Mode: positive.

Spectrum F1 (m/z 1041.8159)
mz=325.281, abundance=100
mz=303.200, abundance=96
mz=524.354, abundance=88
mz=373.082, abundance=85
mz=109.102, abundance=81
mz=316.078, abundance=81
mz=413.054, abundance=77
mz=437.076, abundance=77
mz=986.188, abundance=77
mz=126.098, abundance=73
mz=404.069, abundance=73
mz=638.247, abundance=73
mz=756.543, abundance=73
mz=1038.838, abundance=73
Ion formula probably C66H114KO6+. Another ion of the same compound would help confirm this. Elutes at 8.3 min.

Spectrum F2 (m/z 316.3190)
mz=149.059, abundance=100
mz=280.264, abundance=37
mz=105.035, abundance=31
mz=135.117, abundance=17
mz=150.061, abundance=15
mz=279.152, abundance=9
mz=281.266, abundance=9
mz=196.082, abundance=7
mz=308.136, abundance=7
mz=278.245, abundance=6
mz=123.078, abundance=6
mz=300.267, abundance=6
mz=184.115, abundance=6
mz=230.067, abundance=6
Ion formula probably C19H42NO2+. This scan alone may not settle the call. Elutes at 4.7 min.

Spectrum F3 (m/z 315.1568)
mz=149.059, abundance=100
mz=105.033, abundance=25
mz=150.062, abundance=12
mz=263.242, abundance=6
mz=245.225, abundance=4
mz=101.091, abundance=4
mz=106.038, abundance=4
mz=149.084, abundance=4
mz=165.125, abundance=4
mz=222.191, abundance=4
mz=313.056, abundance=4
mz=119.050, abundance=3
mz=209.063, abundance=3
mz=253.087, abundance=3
Ion formula probably C17H24NaO4+. Elutes at 6.2 min.
Chance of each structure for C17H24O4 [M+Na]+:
2-octanoyloxyethyl benzoate, CCCCCCCC(=O)OCCOC(=O)c1ccccc1: 0.19
2-(2-ethylhexanoyloxy)ethyl benzoate, CCCCC(CC)C(=O)OCCOC(=O)c1ccccc1: 0.05
not listed: 0.76
Annotated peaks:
m/z 105.033 C7H5O+
m/z 149.059 C9H9O2+

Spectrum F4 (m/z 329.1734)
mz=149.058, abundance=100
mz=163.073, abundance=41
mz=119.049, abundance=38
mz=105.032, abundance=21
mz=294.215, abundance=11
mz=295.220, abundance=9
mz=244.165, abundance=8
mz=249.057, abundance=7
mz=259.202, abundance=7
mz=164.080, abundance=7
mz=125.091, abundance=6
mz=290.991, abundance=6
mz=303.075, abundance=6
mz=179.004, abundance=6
Ion formula probably C20H25O4+. This scan alone may not settle the call. Elutes at 5.7 min.
Annotated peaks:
m/z 105.032 C7H5O+
m/z 119.049 C8H7O+
m/z 149.058 C9H9O2+
m/z 163.073 C10H11O2+

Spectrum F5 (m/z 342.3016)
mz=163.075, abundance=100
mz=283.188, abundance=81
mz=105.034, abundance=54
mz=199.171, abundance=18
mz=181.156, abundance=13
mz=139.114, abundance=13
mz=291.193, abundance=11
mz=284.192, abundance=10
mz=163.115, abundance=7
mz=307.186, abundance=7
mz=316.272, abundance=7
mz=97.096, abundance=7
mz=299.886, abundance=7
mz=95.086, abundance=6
Ion formula probably C20H40NO3+. Elutes at 4.5 min.

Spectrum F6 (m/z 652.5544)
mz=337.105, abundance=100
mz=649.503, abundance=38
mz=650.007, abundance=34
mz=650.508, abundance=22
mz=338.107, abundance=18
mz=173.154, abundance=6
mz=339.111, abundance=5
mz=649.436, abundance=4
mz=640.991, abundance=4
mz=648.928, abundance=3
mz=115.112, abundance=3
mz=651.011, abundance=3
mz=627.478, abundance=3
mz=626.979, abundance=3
Ion formula probably C39H74NO6+. Another ion of the same compound would help confirm this. Elutes at 9.1 min.

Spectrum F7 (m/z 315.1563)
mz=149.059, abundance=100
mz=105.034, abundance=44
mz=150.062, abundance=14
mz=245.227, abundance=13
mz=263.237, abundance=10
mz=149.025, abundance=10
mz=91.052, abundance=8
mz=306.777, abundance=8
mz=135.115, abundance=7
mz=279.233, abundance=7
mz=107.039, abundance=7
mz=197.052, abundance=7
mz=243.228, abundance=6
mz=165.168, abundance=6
Ion formula probably C19H23O4+. This scan alone may not settle the call. Elutes at 6.2 min.
Annotated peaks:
m/z 91.052 C7H7+
m/z 105.034 C7H5O+
m/z 135.115 C10H15+
m/z 149.059 C9H9O2+

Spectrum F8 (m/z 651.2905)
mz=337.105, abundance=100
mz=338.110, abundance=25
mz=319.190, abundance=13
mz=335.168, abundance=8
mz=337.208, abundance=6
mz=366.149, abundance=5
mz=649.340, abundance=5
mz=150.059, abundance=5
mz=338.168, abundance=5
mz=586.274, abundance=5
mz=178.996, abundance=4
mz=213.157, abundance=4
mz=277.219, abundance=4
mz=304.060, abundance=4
Ion formula probably C38H44NaO8+. Another ion of the same compound would help confirm this. Elutes at 6.2 min.
Annotated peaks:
m/z 319.190 C19H27O4+
m/z 337.208 C21H30NaO2+

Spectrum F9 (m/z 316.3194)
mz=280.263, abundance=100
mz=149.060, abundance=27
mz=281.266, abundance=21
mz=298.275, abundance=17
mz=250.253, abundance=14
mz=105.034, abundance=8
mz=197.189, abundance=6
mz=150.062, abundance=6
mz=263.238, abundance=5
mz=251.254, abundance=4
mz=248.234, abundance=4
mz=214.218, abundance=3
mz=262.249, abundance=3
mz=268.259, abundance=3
Ion formula probably C19H42NO2+. This scan alone may not settle the call. Some main peaks are unassigned, so the spectrum may be mixed. Elutes at 4.7 min.

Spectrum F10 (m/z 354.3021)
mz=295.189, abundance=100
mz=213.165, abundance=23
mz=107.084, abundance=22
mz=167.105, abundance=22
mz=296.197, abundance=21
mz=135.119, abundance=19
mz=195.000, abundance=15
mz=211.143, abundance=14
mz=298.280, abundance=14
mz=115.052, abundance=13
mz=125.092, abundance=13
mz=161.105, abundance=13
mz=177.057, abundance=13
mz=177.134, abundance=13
Ion formula probably C21H40NO3+. Elutes at 4.6 min.

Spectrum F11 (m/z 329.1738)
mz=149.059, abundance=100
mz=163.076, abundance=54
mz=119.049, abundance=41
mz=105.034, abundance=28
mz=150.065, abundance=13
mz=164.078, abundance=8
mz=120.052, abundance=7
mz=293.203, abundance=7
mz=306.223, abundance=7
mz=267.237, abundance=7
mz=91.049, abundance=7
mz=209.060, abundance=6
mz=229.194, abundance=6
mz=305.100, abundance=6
Ion formula probably C20H25O4+. This scan alone may not settle the call. Elutes at 5.7 min.
Annotated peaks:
m/z 105.034 C7H5O+
m/z 119.049 C8H7O+
m/z 149.059 C9H9O2+
m/z 163.076 C10H11O2+
m/z 229.194 C17H25+ (loss of C3O4)

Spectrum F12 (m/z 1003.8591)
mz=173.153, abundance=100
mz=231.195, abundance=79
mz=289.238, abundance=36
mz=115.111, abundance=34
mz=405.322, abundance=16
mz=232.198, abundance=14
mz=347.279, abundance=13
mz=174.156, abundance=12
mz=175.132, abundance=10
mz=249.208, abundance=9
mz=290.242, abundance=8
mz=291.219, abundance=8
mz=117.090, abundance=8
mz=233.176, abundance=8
Ion formula probably C66H115O6+. Another ion of the same compound would help confirm this. Elutes at 8.3 min.
Annotated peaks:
m/z 115.111 C7H15O+
m/z 117.090 C6H13O2+
m/z 173.153 C10H21O2+
m/z 175.132 C9H19O3+
m/z 231.195 C13H27O3+
m/z 233.176 C12H25O4+
m/z 289.238 C16H33O4+
m/z 347.279 C19H39O5+
m/z 405.322 C22H45O6+

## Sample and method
Source: Homo sapiens
MS platform: maXis
Study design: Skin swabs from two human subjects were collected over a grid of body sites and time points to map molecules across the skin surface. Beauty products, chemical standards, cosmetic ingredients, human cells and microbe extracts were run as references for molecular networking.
Material: skin swab
Title: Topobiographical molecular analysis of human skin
